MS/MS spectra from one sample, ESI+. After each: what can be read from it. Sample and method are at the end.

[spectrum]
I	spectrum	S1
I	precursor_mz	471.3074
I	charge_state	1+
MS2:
Mz 58.066 Int 109
Mz 67.055 Int 69 <C5H7+>
Mz 69.070 Int 70 <C5H9+>
Mz 79.055 Int 52 <C6H7+>
Mz 81.070 Int 142 <C6H9+>
Mz 85.065 Int 40 <C5H9O+>
Mz 91.054 Int 45 <C7H7+>
Mz 93.070 Int 94 <C7H9+>
Mz 95.085 Int 149 <C7H11+>
Mz 105.070 Int 79 <C8H9+>
Mz 107.086 Int 117 <C8H11+>
Mz 109.101 Int 125 <C8H13+>
Mz 117.070 Int 39 <C9H9+>
Mz 119.086 Int 130 <C9H11+>
Mz 121.101 Int 102
Mz 123.117 Int 64 <C9H15+>
Mz 131.085 Int 59 <C10H11+>
Mz 133.101 Int 73 <C10H13+>
Mz 135.080 Int 40 <C9H11O+>
Mz 135.117 Int 78 <C10H15+>
Mz 139.112 Int 47 <C9H15O+>
Mz 144.081 Int 255
Mz 145.101 Int 75 <C11H13+>
Mz 147.117 Int 61 <C11H15+>
Mz 149.096 Int 48 <C10H13O+>
Mz 149.132 Int 44 <C11H17+>
Mz 159.117 Int 69 <C12H15+>
Mz 161.133 Int 54 <C12H17+>
Mz 165.091 Int 147 <C10H13O2+>
Mz 171.092 Int 55
Mz 171.116 Int 44 <C13H15+>
Mz 173.133 Int 75 <C13H17+>
Mz 175.148 Int 42 <C13H19+>
Mz 203.106 Int 62 <C13H15O2+>
Mz 205.122 Int 88 <C13H17O2+>
Mz 471.310 Int 999 <C27H44NaO5+ precursor>
Call: The ion is C27H44NaO5+. This ion alone may not settle the call. Elutes at 5.5 min.

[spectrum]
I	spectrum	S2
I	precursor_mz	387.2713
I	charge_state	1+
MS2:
Mz 60.081 Int 17
Mz 67.055 Int 15 <C5H7+>
Mz 69.070 Int 10 <C5H9+>
Mz 79.054 Int 12 <C6H7+>
Mz 81.070 Int 34 <C6H9+>
Mz 83.086 Int 27 <C6H11+>
Mz 85.028 Int 23 <C4H5O2+>
Mz 89.060 Int 11 <C4H9O2+>
Mz 93.070 Int 13 <C7H9+>
Mz 95.085 Int 84 <C7H11+>
Mz 96.089 Int 9
Mz 97.101 Int 8 <C7H13+>
Mz 103.054 Int 29 <C8H7+>
Mz 105.070 Int 10 <C8H9+>
Mz 107.049 Int 18 <C7H7O+>
Mz 107.085 Int 15 <C8H11+>
Mz 109.101 Int 65 <C8H13+>
Mz 110.105 Int 8
Mz 119.085 Int 10 <C9H11+>
Mz 121.101 Int 14
Mz 123.117 Int 15 <C9H15+>
Mz 131.049 Int 19
Mz 133.101 Int 11 <C10H13+>
Mz 135.117 Int 11 <C10H15+>
Mz 147.117 Int 12 <C11H15+>
Mz 149.132 Int 10 <C11H17+>
Mz 151.075 Int 8 <C9H11O2+>
Mz 161.132 Int 10 <C12H17+>
Mz 163.148 Int 7 <C12H19+>
Mz 165.164 Int 14 <C12H21+>
Mz 183.174 Int 21 <C12H23O+>
Mz 189.164 Int 13 <C14H21+>
Mz 191.106 Int 9
Mz 240.175 Int 65
Mz 369.203 Int 12
Mz 387.272 Int 999 <C19H40NaO6+ precursor>
Call: Likely formula C19H40O6 ([M+Na]+, ion C19H40NaO6+). This ion alone may not settle the call. Elutes at 5.5 min.

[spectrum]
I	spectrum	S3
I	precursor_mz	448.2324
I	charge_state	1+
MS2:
Mz 60.045 Int 77
Mz 67.055 Int 31
Mz 69.034 Int 42 <C4H5O+>
Mz 69.070 Int 34
Mz 81.070 Int 93 <C6H9+>
Mz 93.070 Int 40 <C7H9+>
Mz 95.086 Int 87 <C7H11+>
Mz 105.070 Int 39
Mz 107.086 Int 70 <C8H11+>
Mz 109.101 Int 67 <C8H13+>
Mz 119.086 Int 143 <C9H11+>
Mz 120.089 Int 43
Mz 121.101 Int 42
Mz 123.117 Int 33
Mz 129.055 Int 53 <C6H9O3+>
Mz 133.065 Int 999 <C9H9O+>
Mz 133.101 Int 33
Mz 134.068 Int 39
Mz 135.080 Int 53 <C9H11O+>
Mz 135.117 Int 36
Mz 145.101 Int 29
Mz 147.065 Int 42 <C6H11O4+>
Mz 147.117 Int 78 <C11H15+>
Mz 149.132 Int 37
Mz 151.075 Int 263 <C9H11O2+>
Mz 152.079 Int 34
Mz 161.132 Int 30
Mz 165.091 Int 48 <C10H13O2+>
Mz 177.091 Int 132 <C11H13O2+>
Mz 178.095 Int 30
Mz 191.107 Int 97 <C12H15O2+>
Mz 205.122 Int 49 <C13H17O2+>
Mz 279.122 Int 110 <C15H19O5+>
Mz 297.133 Int 77 <C15H21O6+>
Mz 395.297 Int 35
Mz 426.139 Int 31
Call: Likely formula C24H30O7 ([M+NH4]+, ion C24H34NO7+). Elutes at 5.5 min.

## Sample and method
Species: Homo sapiens
MS platform: Q Exactive
Study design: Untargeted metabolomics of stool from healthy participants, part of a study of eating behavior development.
Clinical group: healthy
Method: C18 RP-UHPLC, Q Exactive, positive mode
Material: stool
Extract: ethanol-water (9:1)
Data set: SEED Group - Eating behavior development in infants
